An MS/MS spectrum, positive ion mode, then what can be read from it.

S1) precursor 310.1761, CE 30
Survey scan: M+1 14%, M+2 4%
m/z 70.0652[66%] <C4H8N+>,83.0609[16%] <C4H7N2+>,116.0707[17%] <C5H10NO2+>,136.0758[18%] <C8H10NO+>,195.1127[14%] <C10H15N2O2+>,213.1235[78%] <C10H17N2O3+>,247.1080[14%] <C13H15N2O3+>,292.1295[48%],293.1132[30%],310.1765[100%] <precursor>.
Call: Tentative composition C15H24N3O4+. Retention time: 2.2 min.

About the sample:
Instrument: Thermo Q Exactive Orbitrap
Preparation in this study: Intestinal contents lysed in acetonitrile/methanol/ammonium bicarbonate, proteins precipitated with methanol, dried and reconstituted; RPLC positive mode on Hypersil Gold C18, Q Exactive HF Orbitrap, 30 min gradient.
Run type: pooled QC
This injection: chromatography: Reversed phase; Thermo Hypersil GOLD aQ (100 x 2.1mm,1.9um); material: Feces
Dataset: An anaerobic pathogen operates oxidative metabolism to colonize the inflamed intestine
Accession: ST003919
